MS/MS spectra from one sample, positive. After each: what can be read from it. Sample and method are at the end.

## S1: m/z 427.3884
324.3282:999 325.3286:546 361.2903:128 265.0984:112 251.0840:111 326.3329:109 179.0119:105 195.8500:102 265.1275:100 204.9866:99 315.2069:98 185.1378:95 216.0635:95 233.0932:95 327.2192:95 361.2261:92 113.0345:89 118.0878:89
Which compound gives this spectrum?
Best ion formula, uncertain: C25H51N2O3+. Much of the strong signal is not assigned to this ion. Eluted at 10.0 min.

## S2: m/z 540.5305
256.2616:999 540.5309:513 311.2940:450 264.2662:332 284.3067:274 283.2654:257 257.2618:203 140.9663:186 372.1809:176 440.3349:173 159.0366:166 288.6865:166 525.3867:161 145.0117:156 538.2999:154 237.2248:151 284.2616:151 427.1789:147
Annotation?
Candidate ion formulas, none certain: C34H70NO3+ (44% of fragment height). Eluted at 13.5 min.

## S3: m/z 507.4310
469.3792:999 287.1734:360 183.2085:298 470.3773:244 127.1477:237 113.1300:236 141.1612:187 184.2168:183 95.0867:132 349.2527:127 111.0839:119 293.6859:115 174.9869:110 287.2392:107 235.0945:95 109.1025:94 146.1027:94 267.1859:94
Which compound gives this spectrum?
Small ions: 127.1477 C9H19+, 109.1025 C8H13+, 95.0867 C7H11+. Eluted at 14.1 min.

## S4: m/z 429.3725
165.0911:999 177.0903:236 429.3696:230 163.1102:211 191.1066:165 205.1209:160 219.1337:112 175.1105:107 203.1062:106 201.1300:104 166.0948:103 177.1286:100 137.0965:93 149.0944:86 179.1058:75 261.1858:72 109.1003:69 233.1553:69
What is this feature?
Best ion formula, uncertain: C29H49O2+. Class: Prenol lipids. Confidence 0.74. Eluted at 14.2 min.
Peak assignments: m/z 429.3696 precursor; m/z 261.1858 C17H25O2+; m/z 233.1553 C15H21O2+; m/z 205.1209 C13H17O2+; m/z 203.1062 C13H15O2+; m/z 191.1066 C12H15O2+; m/z 179.1058 C11H15O2+; m/z 177.1286 C12H17O+; m/z 177.0903 C11H13O2+; m/z 175.1105 C12H15O+; m/z 165.0911 C10H13O2+; m/z 163.1102 C11H15O+; m/z 149.0944 C10H13O+; m/z 137.0965 C9H13O+; m/z 109.1003 C8H13+
Ranked candidates for C29H48O2 [M+H]+: C=C(C)CCCC(C)CCCC(C)CCCC1(C)CCc2c(C)c(O)c(C)c(C)c2O1 (0.42); Cc1c(C)c2c(c(C)c1O)CCC(C)(CCCC(C)CCCC(C)CCC1CC1C)O2 (0.03); other (0.55)

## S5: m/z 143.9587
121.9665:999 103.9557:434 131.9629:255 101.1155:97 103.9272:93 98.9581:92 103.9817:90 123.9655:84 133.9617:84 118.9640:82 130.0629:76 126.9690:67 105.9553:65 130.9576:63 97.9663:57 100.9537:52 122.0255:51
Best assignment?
Reads as inorganic or metal-containing ion. Confidence 0.80. Eluted at 16.3 min.

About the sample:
Organism: Homo sapiens
Acquired on: maXis
Run details: blank injection
Study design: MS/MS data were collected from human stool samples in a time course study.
Material: stool
Method: maXis instrument, MS/MS
Study: Human Stool Study from Human Stool
Keywords: Human, Time Course, Stool
Repository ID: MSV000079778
